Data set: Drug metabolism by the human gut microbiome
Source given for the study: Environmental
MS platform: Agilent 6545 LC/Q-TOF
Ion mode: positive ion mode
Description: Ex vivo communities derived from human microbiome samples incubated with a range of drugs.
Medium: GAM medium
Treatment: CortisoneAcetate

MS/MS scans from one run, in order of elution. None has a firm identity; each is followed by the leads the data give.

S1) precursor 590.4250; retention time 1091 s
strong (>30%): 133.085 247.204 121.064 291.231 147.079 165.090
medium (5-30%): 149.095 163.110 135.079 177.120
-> Tentatively CCCCCCCCCc1ccc(OCCOCCOCCOCCOCCOCCOCCOCCO)cc1 or a related isomer (C31H56O9, [M+NH4]+).
Structure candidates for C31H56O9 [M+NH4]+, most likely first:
- CCCCCCCCCc1ccc(OCCOCCOCCOCCOCCOCCOCCOCCO)cc1, p=0.32
- CCCCCCC(C)(C)c1ccc(OCCOCCOCCOCCOCCOCCOCCOCCO)cc1, p=0.06
- CCC(C)CCC(CC)c1ccc(OCCOCCOCCOCCOCCOCCOCCOCCO)cc1, p=0.04
- CCCCC(CCCC)c1ccc(OCCOCCOCCOCCOCCOCCOCCOCCO)cc1, p=0.04
- CCCCCC(C)(CC)c1ccc(OCCOCCOCCOCCOCCOCCOCCOCCO)cc1, p=0.03
- something else, p=0.51

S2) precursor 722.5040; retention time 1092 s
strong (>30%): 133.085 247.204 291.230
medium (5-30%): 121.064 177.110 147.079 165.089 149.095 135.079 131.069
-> Tentatively CCCCCCCCCc1ccc(OCCOCCOCCOCCOCCOCCOCCOCCOCCOCCOCCO)cc1 or a related isomer (C37H68O12, [M+NH4]+). Class: Phenol ethers.
Structure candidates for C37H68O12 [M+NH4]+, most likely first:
- CCCCCCCCCc1ccc(OCCOCCOCCOCCOCCOCCOCCOCCOCCOCCOCCO)cc1, p=0.39
- CCCCCCC(C)(C)c1ccc(OCCOCCOCCOCCOCCOCCOCCOCCOCCOCCOCCO)cc1, p=0.05
- CCC(C)CCC(CC)c1ccc(OCCOCCOCCOCCOCCOCCOCCOCCOCCOCCOCCO)cc1, p=0.05
- CCCCCC(C)(CC)c1ccc(OCCOCCOCCOCCOCCOCCOCCOCCOCCOCCOCCO)cc1, p=0.04
- something else, p=0.47

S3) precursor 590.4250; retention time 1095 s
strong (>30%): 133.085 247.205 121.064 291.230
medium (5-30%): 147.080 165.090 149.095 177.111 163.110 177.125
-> Peaks explained: 247.205 C17H27O+, 121.064 C8H9O+. Tentatively CCCCCCCCCc1ccc(OCCOCCOCCOCCOCCOCCOCCOCCO)cc1 or a related isomer (C31H56O9, [M+NH4]+).
Structure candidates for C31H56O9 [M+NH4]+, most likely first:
- CCCCCCCCCc1ccc(OCCOCCOCCOCCOCCOCCOCCOCCO)cc1, p=0.32
- CCCCCCC(C)(C)c1ccc(OCCOCCOCCOCCOCCOCCOCCOCCO)cc1, p=0.06
- CCC(C)CCC(CC)c1ccc(OCCOCCOCCOCCOCCOCCOCCOCCO)cc1, p=0.04
- CCCCC(CCCC)c1ccc(OCCOCCOCCOCCOCCOCCOCCOCCO)cc1, p=0.04
- CCCCCC(C)(CC)c1ccc(OCCOCCOCCOCCOCCOCCOCCOCCO)cc1, p=0.03
- something else, p=0.51

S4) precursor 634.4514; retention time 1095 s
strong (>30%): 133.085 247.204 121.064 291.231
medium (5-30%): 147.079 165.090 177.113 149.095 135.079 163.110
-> [M+NH4]+ of C33H60O10; best candidate, uncertain: Nonoxynol-9, CCCCCCCCCc1ccc(OCCOCCOCCOCCOCCOCCOCCOCCOCCO)cc1. Class: Phenol ethers.
Structure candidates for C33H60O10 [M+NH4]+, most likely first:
- Nonoxynol-9, CCCCCCCCCc1ccc(OCCOCCOCCOCCOCCOCCOCCOCCOCCO)cc1, p=0.51
- CCC(C)CCC(CC)c1ccc(OCCOCCOCCOCCOCCOCCOCCOCCOCCO)cc1, p=0.07
- CCC(C)CC(C)(CC)c1ccc(OCCOCCOCCOCCOCCOCCOCCOCCOCCO)cc1, p=0.06
- CCCCCCC(C)(C)c1ccc(OCCOCCOCCOCCOCCOCCOCCOCCOCCO)cc1, p=0.05
- something else, p=0.31

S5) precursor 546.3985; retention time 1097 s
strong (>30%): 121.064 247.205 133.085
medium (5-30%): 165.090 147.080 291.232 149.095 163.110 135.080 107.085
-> Fragments: 247.205 C17H27O+, 165.090 C10H13O2+, 121.064 C8H9O+. [M+NH4]+ of C29H52O8; best candidate, uncertain: CCCCCCCCCc1ccc(OCCOCCOCCOCCOCCOCCOCCO)cc1.
Structure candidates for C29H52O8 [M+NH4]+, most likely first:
- CCCCCCCCCc1ccc(OCCOCCOCCOCCOCCOCCOCCO)cc1, p=0.53
- CCCCCCCCCc1ccccc1OCCOCCOCCOCCOCCOCCOCCO, p=0.05
- something else, p=0.42

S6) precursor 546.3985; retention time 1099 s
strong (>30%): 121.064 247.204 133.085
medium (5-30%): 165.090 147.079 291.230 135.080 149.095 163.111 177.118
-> [M+NH4]+ of C29H52O8; best candidate, uncertain: CCCCCCCCCc1ccc(OCCOCCOCCOCCOCCOCCOCCO)cc1.
Structure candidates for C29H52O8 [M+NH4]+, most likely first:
- CCCCCCCCCc1ccc(OCCOCCOCCOCCOCCOCCOCCO)cc1, p=0.53
- CCCCCCCCCc1ccccc1OCCOCCOCCOCCOCCOCCOCCO, p=0.05
- something else, p=0.42

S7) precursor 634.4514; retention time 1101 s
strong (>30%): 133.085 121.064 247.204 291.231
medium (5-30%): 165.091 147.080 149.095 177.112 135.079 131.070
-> [M+NH4]+ of C33H60O10; best candidate, uncertain: Nonoxynol-9, CCCCCCCCCc1ccc(OCCOCCOCCOCCOCCOCCOCCOCCOCCO)cc1. Class: Phenol ethers.
Structure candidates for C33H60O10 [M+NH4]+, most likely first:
- Nonoxynol-9, CCCCCCCCCc1ccc(OCCOCCOCCOCCOCCOCCOCCOCCOCCO)cc1, p=0.51
- CCC(C)CCC(CC)c1ccc(OCCOCCOCCOCCOCCOCCOCCOCCOCCO)cc1, p=0.07
- CCC(C)CC(C)(CC)c1ccc(OCCOCCOCCOCCOCCOCCOCCOCCOCCO)cc1, p=0.06
- CCCCCCC(C)(C)c1ccc(OCCOCCOCCOCCOCCOCCOCCOCCOCCO)cc1, p=0.05
- something else, p=0.31

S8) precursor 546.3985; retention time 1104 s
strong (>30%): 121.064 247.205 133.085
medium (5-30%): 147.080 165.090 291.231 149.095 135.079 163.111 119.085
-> Tentatively CCCCCCCCCc1ccc(OCCOCCOCCOCCOCCOCCOCCO)cc1 or a related isomer (C29H52O8, [M+NH4]+).
Structure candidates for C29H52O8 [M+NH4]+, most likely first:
- CCCCCCCCCc1ccc(OCCOCCOCCOCCOCCOCCOCCO)cc1, p=0.21
- CCCCCCC(C)(C)c1ccc(OCCOCCOCCOCCOCCOCCOCCO)cc1, p=0.17
- something else, p=0.62

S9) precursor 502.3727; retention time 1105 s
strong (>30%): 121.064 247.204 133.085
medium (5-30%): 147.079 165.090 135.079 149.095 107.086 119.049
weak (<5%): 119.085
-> [M+NH4]+ of C27H48O7; best candidate, uncertain: CCCCCCCCCc1ccc(OCCOCCOCCOCCOCCOCCO)cc1. Class: Phenol ethers.
Structure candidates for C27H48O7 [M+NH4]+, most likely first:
- CCCCCCCCCc1ccc(OCCOCCOCCOCCOCCOCCO)cc1, p=0.64
- something else, p=0.36

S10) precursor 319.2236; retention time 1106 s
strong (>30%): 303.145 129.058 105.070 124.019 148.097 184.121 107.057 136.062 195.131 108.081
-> Ion formula C18H32NaO3+; adduct and structure open. This ion alone may not settle the call. Much of the strong signal is not assigned to this ion.

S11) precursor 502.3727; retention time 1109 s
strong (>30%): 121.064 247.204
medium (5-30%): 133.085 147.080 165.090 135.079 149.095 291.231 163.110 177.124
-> Assigned ions: 247.204 C17H27O+, 121.064 C8H9O+. [M+NH4]+ of C27H48O7; best candidate, uncertain: CCCCCCCCCc1ccc(OCCOCCOCCOCCOCCOCCO)cc1.
Structure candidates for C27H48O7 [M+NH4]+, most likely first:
- CCCCCCCCCc1ccc(OCCOCCOCCOCCOCCOCCO)cc1, p=0.64
- something else, p=0.36

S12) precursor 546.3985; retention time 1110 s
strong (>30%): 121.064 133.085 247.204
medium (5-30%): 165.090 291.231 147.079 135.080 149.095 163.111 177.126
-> Fragment formulas: 247.204 C17H27O+, 121.064 C8H9O+. Tentatively CCCCCCCCCc1ccc(OCCOCCOCCOCCOCCOCCOCCO)cc1 or a related isomer (C29H52O8, [M+NH4]+).
Structure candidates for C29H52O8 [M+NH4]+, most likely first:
- CCCCCCCCCc1ccc(OCCOCCOCCOCCOCCOCCOCCO)cc1, p=0.21
- CCCCCCC(C)(C)c1ccc(OCCOCCOCCOCCOCCOCCOCCO)cc1, p=0.17
- something else, p=0.62

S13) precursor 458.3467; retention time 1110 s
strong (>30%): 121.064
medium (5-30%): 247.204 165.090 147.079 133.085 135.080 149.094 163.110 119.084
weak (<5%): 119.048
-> Fragment formulas: 247.204 C17H27O+, 165.090 C10H13O2+, 147.079 C10H11O+, 121.064 C8H9O+. [M+NH4]+ of C25H44O6; best candidate, uncertain: CCCCCCCCCc1ccc(OCCOCCOCCOCCOCCO)cc1.
Structure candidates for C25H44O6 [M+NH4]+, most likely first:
- CCCCCCCCCc1ccc(OCCOCCOCCOCCOCCO)cc1, p=0.64
- something else, p=0.36

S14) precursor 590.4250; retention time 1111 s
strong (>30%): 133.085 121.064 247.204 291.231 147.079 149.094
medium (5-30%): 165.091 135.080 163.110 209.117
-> Fragments: 291.231 C19H31O2+, 247.204 C17H27O+, 165.091 C10H13O2+, 149.094 C10H13O+, 147.079 C10H11O+, 121.064 C8H9O+. Tentatively CCCCCCCCCc1ccc(OCCOCCOCCOCCOCCOCCOCCOCCO)cc1 or a related isomer (C31H56O9, [M+NH4]+).
Structure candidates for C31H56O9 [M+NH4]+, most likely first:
- CCCCCCCCCc1ccc(OCCOCCOCCOCCOCCOCCOCCOCCO)cc1, p=0.32
- CCCCCCC(C)(C)c1ccc(OCCOCCOCCOCCOCCOCCOCCOCCO)cc1, p=0.06
- CCC(C)CCC(CC)c1ccc(OCCOCCOCCOCCOCCOCCOCCOCCO)cc1, p=0.04
- CCCCC(CCCC)c1ccc(OCCOCCOCCOCCOCCOCCOCCOCCO)cc1, p=0.04
- CCCCCC(C)(CC)c1ccc(OCCOCCOCCOCCOCCOCCOCCOCCO)cc1, p=0.03
- something else, p=0.51

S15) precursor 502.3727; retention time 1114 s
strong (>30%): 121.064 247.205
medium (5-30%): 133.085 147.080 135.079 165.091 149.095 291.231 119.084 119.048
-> [M+NH4]+ of C27H48O7; best candidate, uncertain: CCCCCCCCCc1ccc(OCCOCCOCCOCCOCCOCCO)cc1. Class: Phenol ethers.
Structure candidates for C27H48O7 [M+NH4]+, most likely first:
- CCCCCCCCCc1ccc(OCCOCCOCCOCCOCCOCCO)cc1, p=0.64
- something else, p=0.36

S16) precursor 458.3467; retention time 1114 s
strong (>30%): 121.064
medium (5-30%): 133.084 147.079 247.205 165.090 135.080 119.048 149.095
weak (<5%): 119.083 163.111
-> Peaks explained: 247.205 C17H27O+, 165.090 C10H13O2+, 147.079 C10H11O+, 121.064 C8H9O+. [M+NH4]+ of C25H44O6; best candidate, uncertain: CCCCCCCCCc1ccc(OCCOCCOCCOCCOCCO)cc1.
Structure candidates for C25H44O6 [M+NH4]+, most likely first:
- CCCCCCCCCc1ccc(OCCOCCOCCOCCOCCO)cc1, p=0.64
- something else, p=0.36

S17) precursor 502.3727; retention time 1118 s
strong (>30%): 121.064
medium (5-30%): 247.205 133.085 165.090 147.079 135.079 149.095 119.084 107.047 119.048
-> [M+NH4]+ of C27H48O7; best candidate, uncertain: CCCCCCCCCc1ccc(OCCOCCOCCOCCOCCOCCO)cc1.
Structure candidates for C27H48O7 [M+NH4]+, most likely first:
- CCCCCCCCCc1ccc(OCCOCCOCCOCCOCCOCCO)cc1, p=0.64
- something else, p=0.36

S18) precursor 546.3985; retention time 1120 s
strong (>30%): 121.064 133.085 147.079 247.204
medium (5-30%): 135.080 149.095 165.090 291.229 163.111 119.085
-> [M+NH4]+ of C29H52O8; best candidate, uncertain: CCCCCCCCCc1ccc(OCCOCCOCCOCCOCCOCCOCCO)cc1.
Structure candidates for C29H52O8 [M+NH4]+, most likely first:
- CCCCCCCCCc1ccc(OCCOCCOCCOCCOCCOCCOCCO)cc1, p=0.53
- CCCCCCCCCc1ccccc1OCCOCCOCCOCCOCCOCCOCCO, p=0.05
- something else, p=0.42

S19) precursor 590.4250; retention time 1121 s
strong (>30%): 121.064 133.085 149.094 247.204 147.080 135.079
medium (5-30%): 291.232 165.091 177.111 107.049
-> Peaks explained: 149.094 C10H13O+, 121.064 C8H9O+. Ion formula probably C31H60NO9+.
Structure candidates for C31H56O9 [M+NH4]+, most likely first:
- CCCCCCCCCc1ccc(OCCOCCOCCOCCOCCOCCOCCOCCO)cc1, p=0.38
- something else, p=0.62

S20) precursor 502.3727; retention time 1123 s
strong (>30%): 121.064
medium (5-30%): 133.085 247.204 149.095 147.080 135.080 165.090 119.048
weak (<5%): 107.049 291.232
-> [M+NH4]+ of C27H48O7; best candidate, uncertain: CCCCCCCCCc1ccc(OCCOCCOCCOCCOCCOCCO)cc1. Class: Phenol ethers.
Structure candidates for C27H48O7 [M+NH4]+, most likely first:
- CCCCCCCCCc1ccc(OCCOCCOCCOCCOCCOCCO)cc1, p=0.64
- something else, p=0.36

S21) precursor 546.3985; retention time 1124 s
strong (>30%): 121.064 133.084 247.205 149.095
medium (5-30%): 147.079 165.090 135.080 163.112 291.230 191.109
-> C29H56NO8+; most likely C29H52O8 as [M+NH4]+. No structure assigned. This scan alone may not settle the call.
Structure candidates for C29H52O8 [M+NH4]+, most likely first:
- CCCCCCCCCc1ccc(OCCOCCOCCOCCOCCOCCOCCO)cc1, p=0.47
- CCCCCCCCCc1ccccc1OCCOCCOCCOCCOCCOCCOCCO, p=0.05
- something else, p=0.48

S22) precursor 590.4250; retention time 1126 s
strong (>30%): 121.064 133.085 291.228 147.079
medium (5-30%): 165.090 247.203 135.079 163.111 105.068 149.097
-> Main product ions: 291.228 C19H31O2+, 165.090 C10H13O2+, 147.079 C10H11O+, 121.064 C8H9O+. [M+NH4]+ of C31H56O9; best candidate, uncertain: CCCCCCCCCc1ccc(OCCOCCOCCOCCOCCOCCOCCOCCO)cc1.
Structure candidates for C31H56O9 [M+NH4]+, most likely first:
- CCCCCCCCCc1ccc(OCCOCCOCCOCCOCCOCCOCCOCCO)cc1, p=0.63
- CCCCCCCCCc1ccccc1OCCOCCOCCOCCOCCOCCOCCOCCO, p=0.08
- CCC(C)CCC(CC)c1ccc(OCCOCCOCCOCCOCCOCCOCCOCCO)cc1, p=0.07
- something else, p=0.22

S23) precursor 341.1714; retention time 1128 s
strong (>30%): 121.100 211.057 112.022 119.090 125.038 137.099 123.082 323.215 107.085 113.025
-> Ion formula probably C19H26NaO4+. Much of the strong signal is not assigned to this ion.

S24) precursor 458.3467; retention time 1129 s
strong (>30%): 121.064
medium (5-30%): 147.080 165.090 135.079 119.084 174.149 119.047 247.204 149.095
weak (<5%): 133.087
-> Main product ions: 147.080 C10H11O+, 121.064 C8H9O+. [M+NH4]+ of C25H44O6; best candidate, uncertain: CCCCCCCCCc1ccc(OCCOCCOCCOCCOCCO)cc1.
Structure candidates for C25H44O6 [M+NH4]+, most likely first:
- CCCCCCCCCc1ccc(OCCOCCOCCOCCOCCO)cc1, p=0.63
- something else, p=0.37

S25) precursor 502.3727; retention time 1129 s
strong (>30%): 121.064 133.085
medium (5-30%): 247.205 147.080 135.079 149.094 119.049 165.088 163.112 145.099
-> Fragments: 247.205 C17H27O+, 163.112 C11H15O+, 147.080 C10H11O+, 135.079 C9H11O+, 121.064 C8H9O+, 119.049 C8H7O+. [M+NH4]+ of C27H48O7; best candidate, uncertain: CCCCCCCCCc1ccc(OCCOCCOCCOCCOCCOCCO)cc1. Class: Phenol ethers.
Structure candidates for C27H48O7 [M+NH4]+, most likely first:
- CCCCCCCCCc1ccc(OCCOCCOCCOCCOCCOCCO)cc1, p=0.63
- something else, p=0.37

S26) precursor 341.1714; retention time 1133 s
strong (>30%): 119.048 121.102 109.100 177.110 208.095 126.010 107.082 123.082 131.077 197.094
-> Ion formula probably C19H26NaO4+.

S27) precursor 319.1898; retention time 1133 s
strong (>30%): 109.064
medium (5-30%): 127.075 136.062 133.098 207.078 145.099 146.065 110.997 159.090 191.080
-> C19H27O4+; most likely C19H26O4 as [M+H]+. No structure assigned.

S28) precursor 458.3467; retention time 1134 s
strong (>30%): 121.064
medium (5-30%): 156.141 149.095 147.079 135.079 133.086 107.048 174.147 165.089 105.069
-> Assigned ions: 174.147 C9H20NO2+, 149.095 C10H13O+, 147.079 C10H11O+, 135.079 C9H11O+, 121.064 C8H9O+, 107.048 C7H7O+. [M+NH4]+ of C25H44O6; best candidate, uncertain: CCCCCCCCCc1ccc(OCCOCCOCCOCCOCCO)cc1.
Structure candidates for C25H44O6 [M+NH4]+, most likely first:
- CCCCCCCCCc1ccc(OCCOCCOCCOCCOCCO)cc1, p=0.63
- something else, p=0.37

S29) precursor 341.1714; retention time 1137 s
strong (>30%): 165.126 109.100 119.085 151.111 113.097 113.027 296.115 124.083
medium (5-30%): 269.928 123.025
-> Ion formula probably C19H26NaO4+. This scan alone may not settle the call.

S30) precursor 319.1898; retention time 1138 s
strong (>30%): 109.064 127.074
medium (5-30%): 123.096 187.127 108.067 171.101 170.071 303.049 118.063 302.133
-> C19H27O4+; most likely C19H26O4 as [M+H]+. No structure assigned.

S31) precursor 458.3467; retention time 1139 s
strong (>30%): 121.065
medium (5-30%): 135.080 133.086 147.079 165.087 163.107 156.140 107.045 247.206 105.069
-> Peaks explained: 247.206 C17H27O+, 147.079 C10H11O+, 135.080 C9H11O+, 121.065 C8H9O+, 105.069 C8H9+. [M+NH4]+ of C25H44O6; best candidate, uncertain: CCCCCCCCCc1ccc(OCCOCCOCCOCCOCCO)cc1.
Structure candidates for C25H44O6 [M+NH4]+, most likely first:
- CCCCCCCCCc1ccc(OCCOCCOCCOCCOCCO)cc1, p=0.62
- something else, p=0.38

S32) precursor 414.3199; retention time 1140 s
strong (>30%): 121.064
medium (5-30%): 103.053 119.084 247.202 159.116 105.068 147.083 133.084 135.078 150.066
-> Low-mass fragments fit 159.116 C12H15+, 119.084 C9H11+.

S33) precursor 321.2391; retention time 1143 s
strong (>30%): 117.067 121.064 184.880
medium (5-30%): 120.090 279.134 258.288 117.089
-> Ion formula probably C18H34NaO3+. This ion alone may not settle the call.

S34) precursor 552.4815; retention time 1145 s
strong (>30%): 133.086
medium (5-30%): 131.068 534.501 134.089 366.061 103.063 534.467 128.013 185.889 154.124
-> Ion formula probably C30H66NO7+.
Structure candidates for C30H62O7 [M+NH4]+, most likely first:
- CCCCCCCCCCCCCCCCCCOCCOCCOCCOCCOCCOCCO, p=0.38
- CCCCCCCCCCOCCOCCOCCOCCOCCOCCOCCCCCCCC, p=0.03
- something else, p=0.59
